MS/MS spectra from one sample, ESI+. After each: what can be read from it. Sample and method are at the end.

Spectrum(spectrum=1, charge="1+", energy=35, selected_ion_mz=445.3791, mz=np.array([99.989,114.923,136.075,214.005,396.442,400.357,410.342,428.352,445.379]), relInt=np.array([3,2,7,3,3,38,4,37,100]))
Tentative formulas, best first: C28H49N2O2+ (score 0.77, explains 73%). If right, neutral C28H48N2O2, [M+H]+. Under C28H49N2O2+: fragment formulas: 428.352 C28H46NO2+, 410.342 C28H44NO+, 400.357 C27H46NO+, 136.075 C8H10NO+. Precursor loses NH3 to 428.352, H2O + NH3 to 410.342, CH3NO to 400.357. RT = 6.4 min

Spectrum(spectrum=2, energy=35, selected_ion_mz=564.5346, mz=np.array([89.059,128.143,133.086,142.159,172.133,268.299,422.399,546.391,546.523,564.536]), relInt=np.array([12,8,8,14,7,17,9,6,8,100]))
Tentative composition C36H70NO3+. Confidence 0.57. RT = 6.4 min.
Annotated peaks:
  128.143 C8H18N+
  142.159 C9H20N+
  172.133 C9H18NO2+
  268.299 C18H38N+
  422.399 C27H52NO2+
  546.523 C36H68NO2+ loss of H2O
  564.536 C36H70NO3+ precursor

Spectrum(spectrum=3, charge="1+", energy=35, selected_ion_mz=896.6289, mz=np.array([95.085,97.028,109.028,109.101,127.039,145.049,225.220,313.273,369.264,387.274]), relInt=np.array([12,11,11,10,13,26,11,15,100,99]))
Ion C46H90NO15+, likely [M+NH4]+ of C46H86O15; structure open. Confidence 0.87. RT = 6.4 min.
Annotated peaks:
  95.085 C7H11+
  97.028 C5H5O2+
  109.028 C6H5O2+
  109.101 C8H13+
  127.039 C6H7O3+
  145.049 C6H9O4+
  225.220 C15H29O+
  313.273 C19H37O3+
  369.264 C21H37O5+
  387.274 C21H39O6+

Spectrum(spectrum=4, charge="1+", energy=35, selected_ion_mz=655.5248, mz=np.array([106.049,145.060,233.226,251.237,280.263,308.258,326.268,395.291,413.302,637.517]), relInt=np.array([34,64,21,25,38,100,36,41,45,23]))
Ion C37H71N2O7+, likely [M+H]+ of C37H70N2O7; structure open. Likely class: Carboxylic acids and derivatives. Confidence 0.98. RT = 6.4 min.
Annotated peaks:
  106.049 C3H8NO3+
  145.060 C5H9N2O3+
  233.226 C17H29+
  251.237 C17H31O+
  280.263 C18H34NO+
  308.258 C19H34NO2+
  326.268 C19H36NO3+
  395.291 C22H39N2O4+
Chance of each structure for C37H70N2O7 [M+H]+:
  CC(C)CCCCCCCCCCCC(=O)OC(CCCCCCCCCCCC(C)C)CC(=O)NCC(=O)NC(CO)C(=O)O 0.30
  NAGlySer 15:0/17:0, CCCCCCCCCCCCCCC(=O)OC(CCCCCCCC)CCCCCCCC(=O)NCC(=O)NC(CO)C(=O)O 0.13
  something else 0.57

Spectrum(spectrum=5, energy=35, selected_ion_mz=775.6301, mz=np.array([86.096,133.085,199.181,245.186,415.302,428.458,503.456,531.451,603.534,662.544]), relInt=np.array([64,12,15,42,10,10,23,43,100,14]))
Tentative composition C45H83N4O6+. Confidence 0.74. RT = 6.4 min.
Annotated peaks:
  86.096 C5H12N+
  199.181 C11H23N2O+
  245.186 C12H25N2O3+
  428.458 C26H58N3O+
  503.456 C32H59N2O2+
  531.451 C33H59N2O3+
  603.534 C39H71O4+
  662.544 C39H72N3O5+

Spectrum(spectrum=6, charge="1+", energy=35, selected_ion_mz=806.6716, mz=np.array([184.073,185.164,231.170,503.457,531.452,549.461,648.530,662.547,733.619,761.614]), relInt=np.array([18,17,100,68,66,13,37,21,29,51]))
Precursor loses C2H7N to 761.614. RT = 6.4 min

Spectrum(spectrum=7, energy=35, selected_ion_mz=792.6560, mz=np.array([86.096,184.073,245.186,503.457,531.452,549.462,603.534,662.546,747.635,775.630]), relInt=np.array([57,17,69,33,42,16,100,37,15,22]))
Ion C45H86N5O6+, likely [M+NH4]+ of C45H82N4O6; structure open. Confidence 0.72. The spectrum may be mixed. RT = 6.5 min.
Annotated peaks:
  86.096 C5H12N+
  245.186 C12H25N2O3+
  503.457 C32H59N2O2+
  531.452 C33H59N2O3+
  549.462 C33H61N2O4+
  603.534 C39H71O4+
  747.635 C44H83N4O5+ loss of CH3NO
  775.630 C45H83N4O6+ loss of NH3

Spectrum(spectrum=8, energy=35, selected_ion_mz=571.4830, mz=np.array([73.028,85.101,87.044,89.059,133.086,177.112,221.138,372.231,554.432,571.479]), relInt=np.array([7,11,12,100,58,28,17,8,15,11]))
Fragments with one fitting formula: 89.059 C4H9O2+, 87.044 C4H7O2+, 85.101 C6H13+, 73.028 C3H5O2+. Possible markers: 89.059 (polyethylene glycol unit). The spectrum may be mixed. RT = 6.5 min

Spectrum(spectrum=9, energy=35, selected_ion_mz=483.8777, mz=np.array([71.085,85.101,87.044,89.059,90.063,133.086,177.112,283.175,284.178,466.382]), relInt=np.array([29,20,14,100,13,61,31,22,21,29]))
Fragments with one fitting formula: 89.059 C4H9O2+, 87.044 C4H7O2+, 85.101 C6H13+, 71.085 C5H11+. Possible markers: 89.059 (polyethylene glycol unit). The spectrum may be mixed. RT = 6.5 min

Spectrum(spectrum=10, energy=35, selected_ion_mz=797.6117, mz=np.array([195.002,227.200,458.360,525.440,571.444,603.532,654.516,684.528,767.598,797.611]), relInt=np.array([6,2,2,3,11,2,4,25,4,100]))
Tentative composition C45H82N4NaO6+. This ion alone may not settle the call. Confidence 0.76. RT = 6.5 min.
Annotated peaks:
  227.200 C14H27O2+
  458.360 C27H49NNaO3+
  525.440 C34H57N2O2+
  767.598 C44H80N4NaO5+ loss of CH2O
  797.611 C45H82N4NaO6+ precursor

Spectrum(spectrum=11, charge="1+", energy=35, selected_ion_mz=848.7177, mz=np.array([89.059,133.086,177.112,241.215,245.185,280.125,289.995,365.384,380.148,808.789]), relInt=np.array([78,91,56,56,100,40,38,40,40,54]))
Fragments with one fitting formula: 89.059 C4H9O2+. Possible markers: 89.059 (polyethylene glycol unit). RT = 6.5 min

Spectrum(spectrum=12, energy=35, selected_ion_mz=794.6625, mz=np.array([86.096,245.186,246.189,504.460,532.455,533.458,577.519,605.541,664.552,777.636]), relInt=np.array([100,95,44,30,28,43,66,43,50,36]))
Tentative composition C45H86N5O6+. The selected precursor is its M+2 isotope peak. Confidence 0.73. RT = 6.5 min

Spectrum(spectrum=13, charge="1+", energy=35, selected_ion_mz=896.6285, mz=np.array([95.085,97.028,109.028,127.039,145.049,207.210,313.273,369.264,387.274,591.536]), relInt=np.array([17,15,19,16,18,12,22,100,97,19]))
Tentative composition C46H90NO15+. Confidence 0.88. RT = 6.5 min.
Annotated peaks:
  95.085 C7H11+
  97.028 C5H5O2+
  109.028 C6H5O2+
  127.039 C6H7O3+
  145.049 C6H9O4+
  207.210 C15H27+
  313.273 C19H37O3+
  369.264 C24H35NO2+•
  387.274 C24H37NO3+•

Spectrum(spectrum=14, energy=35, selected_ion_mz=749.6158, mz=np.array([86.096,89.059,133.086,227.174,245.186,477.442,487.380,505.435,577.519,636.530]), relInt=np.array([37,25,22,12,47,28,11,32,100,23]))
Tentatively the lipid PC O-33:1 (C41H82NO7P, [M+NH4]+). Confidence 0.60. RT = 6.5 min.
Annotated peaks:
  86.096 C5H12N+
  227.174 C12H23N2O2+
  245.186 C12H25N2O3+
  477.442 C28H62O3P+
  505.435 C29H62O4P+
  636.530 C35H75NO6P+

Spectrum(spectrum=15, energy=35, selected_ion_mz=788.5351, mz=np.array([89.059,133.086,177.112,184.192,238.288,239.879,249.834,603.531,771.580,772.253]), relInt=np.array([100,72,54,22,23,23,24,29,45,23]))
Fragments with one fitting formula: 89.059 C4H9O2+. Possible markers: 89.059 (polyethylene glycol unit). RT = 6.5 min

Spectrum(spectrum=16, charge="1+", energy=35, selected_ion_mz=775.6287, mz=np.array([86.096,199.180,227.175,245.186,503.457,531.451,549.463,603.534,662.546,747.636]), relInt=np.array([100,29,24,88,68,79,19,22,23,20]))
Ion C45H83N4O6+, likely [M+H]+ of C45H82N4O6; structure open. Confidence 0.73. RT = 6.6 min.
Annotated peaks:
  86.096 C5H12N+
  199.180 C11H23N2O+
  227.175 C12H23N2O2+
  245.186 C12H25N2O3+
  503.457 C32H59N2O2+
  531.451 C33H59N2O3+
  549.463 C33H61N2O4+
  603.534 C39H71O4+
  662.546 C39H72N3O5+
  747.636 C44H83N4O5+ loss of CO

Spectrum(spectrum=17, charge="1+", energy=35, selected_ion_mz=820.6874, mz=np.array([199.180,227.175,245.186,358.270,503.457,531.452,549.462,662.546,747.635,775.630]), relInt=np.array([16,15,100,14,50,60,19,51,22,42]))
Precursor loses C2H7N to 775.630. RT = 6.6 min

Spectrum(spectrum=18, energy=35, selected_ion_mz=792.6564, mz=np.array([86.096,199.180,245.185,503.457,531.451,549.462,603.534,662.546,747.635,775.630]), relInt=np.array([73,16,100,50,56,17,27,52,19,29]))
Ion C45H86N5O6+, likely [M+NH4]+ of C45H82N4O6; structure open. Confidence 0.72. RT = 6.6 min.
Annotated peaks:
  86.096 C5H12N+
  199.180 C11H23N2O+
  245.185 C12H25N2O3+
  503.457 C32H59N2O2+
  531.451 C33H59N2O3+
  549.462 C33H61N2O4+
  603.534 C39H71O4+
  662.546 C39H72N3O5+
  747.635 C44H83N4O5+ loss of CH3NO
  775.630 C45H83N4O6+ loss of NH3

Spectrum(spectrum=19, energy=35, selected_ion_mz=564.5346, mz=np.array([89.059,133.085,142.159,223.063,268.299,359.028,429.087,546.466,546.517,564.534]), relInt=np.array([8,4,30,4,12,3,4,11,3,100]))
Tentative composition C36H70NO3+. Confidence 0.70. RT = 6.6 min.
Annotated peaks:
  142.159 C9H20N+
  268.299 C18H38N+
  564.534 C36H70NO3+ precursor
Chance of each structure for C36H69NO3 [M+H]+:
  CCCCCCCCC=CCCCCCCCCNC(=O)CCCCCCCCCCCCCCCCC(=O)O (in silico) 0.14
  [6-[[(Z)-octadec-9-enyl]amino]-6-oxohexyl] dodecanoate, CCCCCCCCC=CCCCCCCCCNC(=O)CCCCCOC(=O)CCCCCCCCCCC 0.03
  something else 0.83

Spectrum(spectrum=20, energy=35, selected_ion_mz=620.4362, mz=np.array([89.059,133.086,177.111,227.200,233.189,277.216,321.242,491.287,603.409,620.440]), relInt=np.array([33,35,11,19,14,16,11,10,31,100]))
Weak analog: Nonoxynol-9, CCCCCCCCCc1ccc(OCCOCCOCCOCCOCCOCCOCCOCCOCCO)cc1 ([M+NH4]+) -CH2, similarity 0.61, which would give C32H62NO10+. Precursor loses NH3 to 603.409. Fragments with one fitting formula: 89.059 C4H9O2+. Possible markers: 89.059 (polyethylene glycol unit). RT = 6.6 min

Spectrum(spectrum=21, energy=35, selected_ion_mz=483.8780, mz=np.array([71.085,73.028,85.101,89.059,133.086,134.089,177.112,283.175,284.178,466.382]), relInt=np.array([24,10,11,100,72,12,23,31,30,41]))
Fragments with one fitting formula: 89.059 C4H9O2+, 85.101 C6H13+, 73.028 C3H5O2+, 71.085 C5H11+. Possible markers: 89.059 (polyethylene glycol unit). The spectrum may be mixed. RT = 6.6 min

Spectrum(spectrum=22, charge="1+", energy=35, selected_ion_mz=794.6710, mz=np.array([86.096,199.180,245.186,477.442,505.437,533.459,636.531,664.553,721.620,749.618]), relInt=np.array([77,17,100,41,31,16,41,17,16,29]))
Fragments with one fitting formula: 86.096 C5H12N+. RT = 6.6 min

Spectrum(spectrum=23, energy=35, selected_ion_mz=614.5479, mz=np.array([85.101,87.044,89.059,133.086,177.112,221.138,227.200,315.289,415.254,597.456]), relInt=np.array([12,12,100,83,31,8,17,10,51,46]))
Fragments with one fitting formula: 89.059 C4H9O2+, 87.044 C4H7O2+, 85.101 C6H13+. Possible markers: 89.059 (polyethylene glycol unit). The spectrum may be mixed. RT = 6.6 min

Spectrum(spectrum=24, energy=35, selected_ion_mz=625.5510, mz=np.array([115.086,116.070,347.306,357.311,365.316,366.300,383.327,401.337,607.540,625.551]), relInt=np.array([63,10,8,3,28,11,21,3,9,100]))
Ion C37H73N2O5+, likely [M+H]+ of C37H72N2O5; structure open. Likely class: Carboxylic acids and derivatives. Confidence 0.97. RT = 6.6 min.
Annotated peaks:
  115.086 C5H11N2O+
  116.070 C5H10NO2+
  357.311 C20H41N2O3+
  365.316 C22H41N2O2+
  366.300 C22H40NO3+
  383.327 C22H43N2O3+
  401.337 C22H45N2O4+
  607.540 C37H71N2O4+ loss of H2O
  625.551 C37H73N2O5+ precursor
Chance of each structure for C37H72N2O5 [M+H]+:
  Ornithine-containing lipid, CC(C)CCCCCCCCCCCC(=O)OC(CCCCCCCCCCCC(C)C)CC(=O)NC(CCCN)C(=O)O 0.13
  something else 0.87

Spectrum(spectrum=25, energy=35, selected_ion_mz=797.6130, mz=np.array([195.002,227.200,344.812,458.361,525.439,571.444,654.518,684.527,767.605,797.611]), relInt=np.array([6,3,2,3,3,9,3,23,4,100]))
Tentative composition C45H82N4NaO6+. This ion alone may not settle the call. Confidence 0.73. RT = 6.6 min.
Annotated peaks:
  227.200 C14H27O2+
  458.361 C29H48NO3+
  797.611 C45H82N4NaO6+ precursor

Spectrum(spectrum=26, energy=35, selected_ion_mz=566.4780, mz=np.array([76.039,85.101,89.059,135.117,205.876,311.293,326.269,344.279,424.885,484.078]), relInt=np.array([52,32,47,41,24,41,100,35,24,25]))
Tentative composition C34H64NO5+. This scan alone may not settle the call. Confidence 0.68. RT = 6.6 min.
Annotated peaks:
  76.039 C2H6NO2+
  85.101 C6H13+
  135.117 C10H15+
  311.293 C20H39O2+
  326.269 C19H36NO3+
  344.279 C19H38NO4+

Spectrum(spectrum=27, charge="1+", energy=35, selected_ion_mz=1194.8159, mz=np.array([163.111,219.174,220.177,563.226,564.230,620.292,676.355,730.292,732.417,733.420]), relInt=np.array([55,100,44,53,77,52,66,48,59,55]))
Tentative composition C73H112NO12+. This ion alone may not settle the call. RT = 6.6 min

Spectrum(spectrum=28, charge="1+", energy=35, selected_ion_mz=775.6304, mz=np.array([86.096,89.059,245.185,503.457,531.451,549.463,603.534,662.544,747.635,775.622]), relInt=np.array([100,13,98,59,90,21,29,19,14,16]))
Ion C45H83N4O6+, likely [M+H]+ of C45H82N4O6; structure open. Confidence 0.73. RT = 6.6 min.
Annotated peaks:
  86.096 C5H12N+
  245.185 C12H25N2O3+
  503.457 C32H59N2O2+
  531.451 C33H59N2O3+
  603.534 C39H71O4+
  662.544 C39H72N3O5+
  747.635 C44H83N4O5+ loss of CO
  775.622 C45H83N4O6+ precursor

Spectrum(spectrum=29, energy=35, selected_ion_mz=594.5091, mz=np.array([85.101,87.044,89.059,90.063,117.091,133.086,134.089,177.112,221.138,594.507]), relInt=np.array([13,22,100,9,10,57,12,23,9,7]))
Ion C36H68NO5+, likely [M+NH4]+ of C36H64O5; structure open. This scan alone may not settle the call. Confidence 0.73. RT = 6.6 min.
Annotated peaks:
  85.101 C6H13+
  87.044 C4H7O2+
  117.091 C6H13O2+
  594.507 C36H68NO5+ precursor

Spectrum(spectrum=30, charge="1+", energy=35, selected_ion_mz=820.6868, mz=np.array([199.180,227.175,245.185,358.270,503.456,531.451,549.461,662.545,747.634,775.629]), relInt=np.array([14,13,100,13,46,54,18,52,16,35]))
Precursor loses C2H7N to 775.629. RT = 6.6 min

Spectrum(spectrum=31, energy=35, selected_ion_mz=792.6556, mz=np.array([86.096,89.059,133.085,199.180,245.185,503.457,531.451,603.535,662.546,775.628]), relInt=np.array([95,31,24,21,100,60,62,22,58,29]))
Ion C45H86N5O6+, likely [M+NH4]+ of C45H82N4O6; structure open. Confidence 0.72. The spectrum may be mixed. RT = 6.6 min.
Annotated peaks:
  86.096 C5H12N+
  199.180 C11H23N2O+
  245.185 C12H25N2O3+
  503.457 C32H59N2O2+
  531.451 C33H59N2O3+
  603.535 C39H71O4+
  662.546 C39H72N3O5+
  775.628 C45H83N4O6+ loss of NH3

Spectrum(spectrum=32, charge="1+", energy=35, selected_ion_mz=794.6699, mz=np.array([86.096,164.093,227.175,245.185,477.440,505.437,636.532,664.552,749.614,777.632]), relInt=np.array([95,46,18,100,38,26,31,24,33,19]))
Fragments with one fitting formula: 164.093 C7H10N5+, 86.096 C5H12N+. Possible markers: 86.096 (leucine or isoleucine immonium). RT = 6.6 min

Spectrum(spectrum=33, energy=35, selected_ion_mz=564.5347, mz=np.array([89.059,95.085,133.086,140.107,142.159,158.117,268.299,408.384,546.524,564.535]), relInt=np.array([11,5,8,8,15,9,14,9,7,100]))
Ion formula C36H70NO3+; adduct and structure open. This scan alone may not settle the call. Confidence 0.92. RT = 6.6 min.
Annotated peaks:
  95.085 C7H11+
  140.107 C8H14NO+
  142.159 C9H20N+
  158.117 C8H16NO2+
  268.299 C18H38N+
  546.524 C36H68NO2+ loss of H2O
  564.535 C36H70NO3+ precursor

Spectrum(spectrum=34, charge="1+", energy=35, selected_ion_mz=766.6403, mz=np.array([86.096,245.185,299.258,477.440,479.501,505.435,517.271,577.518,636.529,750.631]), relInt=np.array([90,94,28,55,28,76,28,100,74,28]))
Fragments with one fitting formula: 86.096 C5H12N+. Possible markers: 86.096 (leucine or isoleucine immonium). RT = 6.6 min

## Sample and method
Species: Homo sapiens
Acquired on: Obitrap ID-X Tribrid
Run details: decomposition stage: Skeletonised; method: reversed-phase C18, positive ESI, lipidomics; material: tibial bone; clinical group: deceased body donor; time: 219 days post-mortem
Dataset: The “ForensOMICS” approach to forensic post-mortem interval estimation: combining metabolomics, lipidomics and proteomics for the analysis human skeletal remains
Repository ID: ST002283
